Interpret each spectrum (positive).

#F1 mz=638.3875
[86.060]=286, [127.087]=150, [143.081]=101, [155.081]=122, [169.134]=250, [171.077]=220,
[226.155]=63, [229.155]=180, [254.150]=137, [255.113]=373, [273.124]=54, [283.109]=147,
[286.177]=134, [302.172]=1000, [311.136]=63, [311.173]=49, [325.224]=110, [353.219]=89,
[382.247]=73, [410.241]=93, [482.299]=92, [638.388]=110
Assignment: Tentative composition C30H52N7O8+. tR 4.4 min.
Peaks: 86.060 C4H8NO+; 127.087 C6H11N2O+; 143.081 C6H11N2O2+; 155.081 C7H11N2O2+; 169.134 C9H17N2O+; 171.077 C7H11N2O3+; 226.155 C11H20N3O2+; 229.155 C11H21N2O3+; 254.150 C12H20N3O3+; 255.113 C15H15N2O2+; 273.124 C15H17N2O3+; 283.109 C16H15N2O3+; 311.136 C13H19N4O5+; 325.224 C16H29N4O3+; 353.219 C17H29N4O4+; 482.299 C23H40N5O6+; 638.388 C30H52N7O8+ (precursor)

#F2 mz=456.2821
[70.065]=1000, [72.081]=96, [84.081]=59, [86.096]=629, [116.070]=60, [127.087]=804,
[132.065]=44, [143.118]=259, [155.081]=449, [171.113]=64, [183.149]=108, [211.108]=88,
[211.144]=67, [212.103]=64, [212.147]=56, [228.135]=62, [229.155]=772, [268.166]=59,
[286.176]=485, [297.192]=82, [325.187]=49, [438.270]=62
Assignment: [M+H]+ of C21H37N5O6; a weak lead is CCC(C)C(NC(=O)CNC(=O)C(CC(C)C)NC(=O)C1CCCN1C(=O)CN)C(=O)O or something close to it. Likely class: Polypeptides. tR 4.4 min.
Peaks: 70.065 C4H8N+; 72.081 C4H10N+; 84.081 C5H10N+; 86.096 C5H12N+; 116.070 C5H10NO2+; 127.087 C6H11N2O+; 132.065 C5H10NO3+; 143.118 C7H15N2O+; 155.081 C7H11N2O2+; 171.113 C8H15N2O2+; 183.149 C10H19N2O+; 211.108 C10H15N2O3+; 211.144 C11H19N2O2+; 212.103 C9H14N3O3+; 228.135 C10H18N3O3+; 229.155 C11H21N2O3+; 268.166 C13H22N3O3+; 286.176 C13H24N3O4+; 297.192 C14H25N4O3+; 325.187 C15H25N4O4+; 438.270 C21H36N5O5+ (H2O lost)

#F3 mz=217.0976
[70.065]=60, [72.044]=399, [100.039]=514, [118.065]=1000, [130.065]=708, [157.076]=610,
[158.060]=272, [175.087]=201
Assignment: Likely N-Acetyl-beta-oxotryptamine, CC(=O)NCC(=O)c1c[nH]c2ccccc12 (C12H12N2O2, [M+H]+). Likely class: Indoles and derivatives. tR 4.4 min.
Peaks: 70.065 C4H8N+; 72.044 C3H6NO+; 100.039 C4H6NO2+; 118.065 C8H8N+ (C4H5NO2 lost); 130.065 C9H8N+ indolylmethyl (quinolinium); 157.076 C10H9N2+ (C2H4O2 lost); 158.060 C10H8NO+ (C2H5NO lost); 175.087 C10H11N2O+ (C2H2O lost)
Structure candidates for C12H12N2O2 [M+H]+, most likely first: N-Acetyl-beta-oxotryptamine, CC(=O)NCC(=O)c1c[nH]c2ccccc12: 0.71; N-[(1S)-1-(1H-indol-3-yl)-2-oxoethyl]acetamide, CC(=O)NC(C=O)c1c[nH]c2ccccc12: 0.04; none of these: 0.25

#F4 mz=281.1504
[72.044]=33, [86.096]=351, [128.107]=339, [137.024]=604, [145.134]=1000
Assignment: Likely formula C14H20N2O4 ([M+H]+, ion C14H21N2O4+). tR 4.4 min.
Peaks: 86.096 C5H12N+; 128.107 C7H14NO+; 137.024 C7H5O3+; 145.134 C7H17N2O+
Structure candidates for C14H20N2O4 [M+H]+, most likely first: N-(5-acetamidopentyl)-2,3-dihydroxybenzamide, CC(=O)NCCCCCNC(=O)c1cccc(O)c1O: 0.46; none of these: 0.54

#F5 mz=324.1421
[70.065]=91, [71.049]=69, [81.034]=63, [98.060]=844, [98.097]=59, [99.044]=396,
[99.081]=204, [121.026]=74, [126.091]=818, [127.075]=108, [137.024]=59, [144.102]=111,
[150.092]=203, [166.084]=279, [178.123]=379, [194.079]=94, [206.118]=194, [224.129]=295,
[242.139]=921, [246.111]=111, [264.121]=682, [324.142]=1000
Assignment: Tentative composition C14H23NNaO6+. tR 4.4 min.
Peaks: 70.065 C4H8N+; 71.049 C4H7O+; 81.034 C5H5O+; 98.060 C5H8NO+; 98.097 C6H12N+; 99.044 C5H7O2+; 99.081 C6H11O+; 121.026 C5H6NaO2+; 126.091 C7H12NO+; 127.075 C7H11O2+; 137.024 C7H5O3+; 144.102 C7H14NO2+; 150.092 C9H12NO+; 166.084 C7H13NNaO2+; 178.123 C11H16NO+; 194.079 C8H13NNaO3+; 206.118 C12H16NO2+; 224.129 C12H18NO3+; 242.139 C12H20NO4+ (C2H3NaO2 lost); 246.111 C12H17NNaO3+ (C2H6O3 lost); 264.121 C12H19NNaO4+ (C2H4O2 lost); 324.142 C14H23NNaO6+ (precursor)

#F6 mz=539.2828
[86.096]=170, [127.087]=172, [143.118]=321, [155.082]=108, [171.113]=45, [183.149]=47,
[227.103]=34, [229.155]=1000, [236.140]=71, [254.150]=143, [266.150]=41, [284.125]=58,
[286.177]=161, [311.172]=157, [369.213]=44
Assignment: Small ions: 155.082 C7H11N2O2+, 143.118 C7H15N2O+, 127.087 C6H11N2O+, 86.096 C5H12N+. Candidate ion formulas, none certain: C24H39N6O8+ 0.33. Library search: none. tR 4.4 min.

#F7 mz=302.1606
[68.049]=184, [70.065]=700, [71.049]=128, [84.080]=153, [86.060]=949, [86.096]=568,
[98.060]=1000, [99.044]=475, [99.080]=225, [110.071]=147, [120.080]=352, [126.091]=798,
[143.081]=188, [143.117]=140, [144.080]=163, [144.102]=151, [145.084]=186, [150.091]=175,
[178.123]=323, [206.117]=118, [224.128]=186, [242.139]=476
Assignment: Likely formula C14H23NO6 ([M+H]+, ion C14H24NO6+). tR 4.4 min.
Peaks: 68.049 C4H6N+; 70.065 C4H8N+; 71.049 C4H7O+; 84.080 C5H10N+; 86.060 C4H8NO+; 86.096 C5H12N+; 98.060 C5H8NO+; 99.044 C5H7O2+; 99.080 C6H11O+; 120.080 C8H10N+; 126.091 C7H12NO+; 144.080 C10H10N+; 144.102 C7H14NO2+; 150.091 C9H12NO+; 178.123 C11H16NO+; 206.117 C12H16NO2+ (C2H8O4 lost); 224.128 C12H18NO3+ (C2H6O3 lost); 242.139 C12H20NO4+ (C2H4O2 lost)

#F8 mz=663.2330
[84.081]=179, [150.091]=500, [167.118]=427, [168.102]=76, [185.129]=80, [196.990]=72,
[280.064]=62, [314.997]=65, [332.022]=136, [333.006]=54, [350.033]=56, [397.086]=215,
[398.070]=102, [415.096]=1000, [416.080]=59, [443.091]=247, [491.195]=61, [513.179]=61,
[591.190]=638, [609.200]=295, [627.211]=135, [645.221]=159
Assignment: Neutral losses: H2O to 645.221, 2 H2O to 627.211, 3 H2O to 609.200. Small ions: 167.118 C9H15N2O+, 150.091 C9H12NO+, 84.081 C5H10N+. Candidate ion formulas, none certain: C30H39N4O11S+ 0.15. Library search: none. tR 4.4 min.

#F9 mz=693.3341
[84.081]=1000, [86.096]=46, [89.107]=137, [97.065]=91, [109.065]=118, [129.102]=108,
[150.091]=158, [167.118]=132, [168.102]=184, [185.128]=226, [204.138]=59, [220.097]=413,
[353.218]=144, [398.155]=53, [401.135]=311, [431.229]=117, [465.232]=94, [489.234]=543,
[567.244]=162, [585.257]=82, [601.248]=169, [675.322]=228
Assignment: Neutral losses: H2O to 675.322. Small ions: 167.118 C9H15N2O+, 150.091 C9H12NO+, 129.102 C6H13N2O+, 109.065 C7H9O+, 97.065 C6H9O+, 89.107 C4H13N2+, 84.081 C5H10N+. Formula: undetermined. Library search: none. tR 4.4 min.

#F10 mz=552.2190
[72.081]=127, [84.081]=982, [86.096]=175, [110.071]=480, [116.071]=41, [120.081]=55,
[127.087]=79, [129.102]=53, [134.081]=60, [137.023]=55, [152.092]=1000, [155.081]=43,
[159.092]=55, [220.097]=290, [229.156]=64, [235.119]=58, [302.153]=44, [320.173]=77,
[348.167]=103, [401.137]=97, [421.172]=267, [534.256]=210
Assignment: Small ions: 159.092 C10H11N2+, 134.081 C5H12NO3+, 129.102 C6H13N2O+, 127.087 C6H11N2O+, 120.081 C8H10N+, 110.071 C5H8N3+, 86.096 C5H12N+, 84.081 C5H10N+, 72.081 C4H10N+. Candidate ion formulas, none certain: C25H34N3O11+ 0.09. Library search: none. tR 4.4 min.

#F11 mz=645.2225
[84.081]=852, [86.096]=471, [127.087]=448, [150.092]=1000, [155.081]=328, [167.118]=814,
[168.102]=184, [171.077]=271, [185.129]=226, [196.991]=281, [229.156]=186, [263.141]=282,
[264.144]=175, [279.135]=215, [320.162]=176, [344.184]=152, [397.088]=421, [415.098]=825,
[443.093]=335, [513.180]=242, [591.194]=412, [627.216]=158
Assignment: Neutral losses: C5H8O4 to 513.180. Small ions: 171.077 C7H11N2O3+, 167.118 C9H15N2O+, 155.081 C7H11N2O2+, 150.092 C9H12NO+, 127.087 C6H11N2O+, 86.096 C5H12N+, 84.081 C5H10N+. Candidate ion formulas, none certain: C38H33N2O8+ 0.28. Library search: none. tR 4.4 min.

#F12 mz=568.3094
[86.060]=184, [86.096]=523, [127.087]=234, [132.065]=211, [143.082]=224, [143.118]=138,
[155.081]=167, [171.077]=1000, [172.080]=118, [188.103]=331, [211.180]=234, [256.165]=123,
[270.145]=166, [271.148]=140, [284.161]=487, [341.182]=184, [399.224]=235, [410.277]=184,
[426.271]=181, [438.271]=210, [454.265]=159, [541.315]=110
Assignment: Tentative composition C25H42N7O8+. tR 4.4 min.
Peaks: 86.060 C4H8NO+; 86.096 C5H12N+; 127.087 C6H11N2O+; 132.065 C5H10NO3+; 143.082 C6H11N2O2+; 143.118 C7H15N2O+; 155.081 C7H11N2O2+; 171.077 C7H11N2O3+; 188.103 C7H14N3O3+; 211.180 C12H23N2O+; 256.165 C12H22N3O3+; 270.145 C12H20N3O4+; 341.182 C15H25N4O5+; 399.224 C18H31N4O6+; 410.277 C20H36N5O4+; 426.271 C20H36N5O5+; 438.271 C21H36N5O5+; 454.265 C21H36N5O6+

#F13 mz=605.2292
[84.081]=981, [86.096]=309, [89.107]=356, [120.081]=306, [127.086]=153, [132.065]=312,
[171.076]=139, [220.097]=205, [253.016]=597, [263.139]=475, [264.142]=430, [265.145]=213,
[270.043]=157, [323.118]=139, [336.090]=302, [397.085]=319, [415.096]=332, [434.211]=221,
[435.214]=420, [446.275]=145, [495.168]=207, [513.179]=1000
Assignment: Small ions: 171.076 C7H11N2O3+, 132.065 C5H10NO3+, 127.086 C6H11N2O+, 120.081 C8H10N+, 89.107 C4H13N2+, 86.096 C5H12N+, 84.081 C5H10N+. Formula: undetermined. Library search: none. tR 4.4 min.

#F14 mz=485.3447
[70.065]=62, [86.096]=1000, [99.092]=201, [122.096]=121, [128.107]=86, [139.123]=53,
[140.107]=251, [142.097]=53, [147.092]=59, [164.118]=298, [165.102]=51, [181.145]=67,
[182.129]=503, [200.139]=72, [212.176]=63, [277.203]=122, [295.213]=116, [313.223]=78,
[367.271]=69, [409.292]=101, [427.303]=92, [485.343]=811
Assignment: Likely formula C23H44N6O5 ([M+H]+, ion C23H45N6O5+). Likely class: Carboxylic acids and derivatives. tR 4.4 min.
Peaks: 70.065 C4H8N+; 86.096 C5H12N+; 99.092 C5H11N2+; 122.096 C8H12N+; 128.107 C7H14NO+; 139.123 C8H15N2+; 140.107 C8H14NO+; 142.097 C6H12N3O+; 147.092 C9H11N2+; 164.118 C9H14N3+; 165.102 C9H13N2O+; 181.145 C9H17N4+; 182.129 C9H16N3O+; 200.139 C9H18N3O2+; 212.176 C11H22N3O+; 277.203 C15H25N4O+; 295.213 C15H27N4O2+; 313.223 C15H29N4O3+; 367.271 C19H35N4O3+; 409.292 C20H37N6O3+ (C3H8O2 lost); 427.303 C20H39N6O4+ (C3H6O lost); 485.343 C23H45N6O5+ (precursor)

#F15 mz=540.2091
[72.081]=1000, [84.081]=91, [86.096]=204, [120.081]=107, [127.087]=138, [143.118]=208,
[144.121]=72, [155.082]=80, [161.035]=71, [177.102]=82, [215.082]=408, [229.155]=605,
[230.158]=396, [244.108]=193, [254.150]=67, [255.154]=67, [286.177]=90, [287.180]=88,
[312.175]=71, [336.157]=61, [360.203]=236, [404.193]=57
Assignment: Small ions: 155.082 C7H11N2O2+, 143.118 C7H15N2O+, 127.087 C6H11N2O+, 120.081 C8H10N+, 86.096 C5H12N+, 84.081 C5H10N+, 72.081 C4H10N+. Candidate ion formulas, none certain: C26H30N5O8+ 0.10. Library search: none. tR 4.4 min.

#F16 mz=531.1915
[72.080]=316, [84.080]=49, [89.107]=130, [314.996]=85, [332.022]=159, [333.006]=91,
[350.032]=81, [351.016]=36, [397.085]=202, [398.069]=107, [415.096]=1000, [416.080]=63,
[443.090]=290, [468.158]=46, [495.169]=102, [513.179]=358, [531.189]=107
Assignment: Neutral losses: 2 H2O to 495.169. Candidate ion formulas, none certain: C23H25F2N8O5+ 0.73; C25H31N4O7S+ 0.25. The first would be C23H24F2N8O5 as [M+H]+. Under C23H25F2N8O5+: main product ions: 513.179 C23H23F2N8O4+, 495.169 C23H21F2N8O3+, 468.158 C22H20F2N7O3+, 443.090 C19H13F2N6O5+, 416.080 C18H12F2N5O5+, 415.096 C18H13F2N6O4+, 398.069 C18H10F2N5O4+, 397.085 C18H11F2N6O3+, 89.107 C4H13N2+, 84.080 C5H10N+, 72.080 C4H10N+. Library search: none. tR 4.4 min.

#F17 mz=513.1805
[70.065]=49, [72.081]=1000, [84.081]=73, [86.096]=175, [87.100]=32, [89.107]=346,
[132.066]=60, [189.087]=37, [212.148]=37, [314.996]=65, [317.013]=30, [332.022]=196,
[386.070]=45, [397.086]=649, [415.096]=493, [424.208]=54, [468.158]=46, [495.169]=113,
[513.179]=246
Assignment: Neutral losses: H2O to 495.169. Candidate ion formulas, none certain: C23H23F2N8O4+ 0.58; C25H29N4O6S+ 0.42. The first would be C23H22F2N8O4 as [M+H]+. Under C23H23F2N8O4+: assigned ions: 495.169 C23H21F2N8O3+, 468.158 C22H20F2N7O3+, 415.096 C18H13F2N6O4+, 397.086 C18H11F2N6O3+, 386.070 C17H10F2N5O4+, 132.066 C5H10NO3+, 89.107 C4H13N2+, 86.096 C5H12N+, 84.081 C5H10N+, 72.081 C4H10N+, 70.065 C4H8N+. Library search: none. tR 4.4 min.

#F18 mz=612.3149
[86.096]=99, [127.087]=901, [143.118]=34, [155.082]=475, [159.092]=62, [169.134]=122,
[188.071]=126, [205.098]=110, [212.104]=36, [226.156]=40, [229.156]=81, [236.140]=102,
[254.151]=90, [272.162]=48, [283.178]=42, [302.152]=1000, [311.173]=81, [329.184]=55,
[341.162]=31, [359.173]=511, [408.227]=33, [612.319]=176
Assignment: Small ions: 169.134 C9H17N2O+, 159.092 C10H11N2+, 155.082 C7H11N2O2+, 127.087 C6H11N2O+, 86.096 C5H12N+. Formula: undetermined. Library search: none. tR 4.5 min.

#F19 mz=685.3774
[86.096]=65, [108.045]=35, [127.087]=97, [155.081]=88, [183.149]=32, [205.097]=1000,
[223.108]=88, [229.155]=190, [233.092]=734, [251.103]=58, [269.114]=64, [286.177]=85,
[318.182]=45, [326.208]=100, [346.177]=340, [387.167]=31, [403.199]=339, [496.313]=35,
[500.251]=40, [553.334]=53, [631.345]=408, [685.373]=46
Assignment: Neutral losses: 3 H2O to 631.345. Small ions: 155.081 C7H11N2O2+, 127.087 C6H11N2O+, 86.096 C5H12N+. Formula: undetermined. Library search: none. tR 4.5 min.

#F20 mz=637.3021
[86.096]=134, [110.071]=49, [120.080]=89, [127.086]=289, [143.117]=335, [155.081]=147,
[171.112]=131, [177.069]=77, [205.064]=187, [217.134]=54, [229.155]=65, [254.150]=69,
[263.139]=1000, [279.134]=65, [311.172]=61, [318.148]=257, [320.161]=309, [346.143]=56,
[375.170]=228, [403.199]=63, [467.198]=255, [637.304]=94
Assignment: Tentative composition C29H45N6O8S+. Likely class: Polypeptides. tR 4.5 min.
Peaks: 86.096 C5H12N+; 110.071 C5H8N3+; 120.080 C8H10N+; 127.086 C6H11N2O+; 143.117 C7H15N2O+; 155.081 C7H11N2O2+; 171.112 C8H15N2O2+; 177.069 C6H13N2O2S+; 205.064 C7H13N2O3S+; 217.134 C13H17N2O+; 229.155 C11H21N2O3+; 254.150 C12H20N3O3+; 263.139 C14H19N2O3+; 279.134 C14H19N2O4+; 311.172 C14H23N4O4+; 320.161 C16H22N3O4+; 375.170 C15H27N4O5S+; 637.304 C29H45N6O8S+ (precursor)
Structure candidates for C29H44N6O8S [M+H]+, most likely first: CC(=O)NC(CCCCN)C(=O)NC(CCS(C)=O)C(=O)NCC(=O)N1CCCC1C(=O)NC(Cc1ccccc1)C(=O)O (in silico): 0.15; none of these: 0.85

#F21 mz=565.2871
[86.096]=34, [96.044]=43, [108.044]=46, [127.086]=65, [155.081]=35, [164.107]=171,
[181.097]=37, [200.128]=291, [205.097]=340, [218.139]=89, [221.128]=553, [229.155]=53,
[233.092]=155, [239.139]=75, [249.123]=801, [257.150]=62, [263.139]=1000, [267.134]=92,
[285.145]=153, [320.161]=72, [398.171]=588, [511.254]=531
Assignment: Neutral losses: 3 H2O to 511.254. Small ions: 164.107 C10H14NO+, 127.086 C6H11N2O+. Candidate ion formulas, none certain: C27H41N4O9+ 0.31. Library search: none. tR 4.5 min.

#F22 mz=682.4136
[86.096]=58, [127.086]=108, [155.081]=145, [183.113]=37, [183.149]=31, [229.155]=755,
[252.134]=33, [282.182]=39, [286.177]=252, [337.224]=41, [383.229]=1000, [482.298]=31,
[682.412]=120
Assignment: Small ions: 155.081 C7H11N2O2+, 127.086 C6H11N2O+, 86.096 C5H12N+. Formula: undetermined. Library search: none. tR 4.5 min.

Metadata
Organism or sample type: Burkholderia
Acquired on: Orbitrap ID-X
Method: Orbitrap ID-X LC-MS/MS
Extract: butanol
Medium: 2S4G
Project: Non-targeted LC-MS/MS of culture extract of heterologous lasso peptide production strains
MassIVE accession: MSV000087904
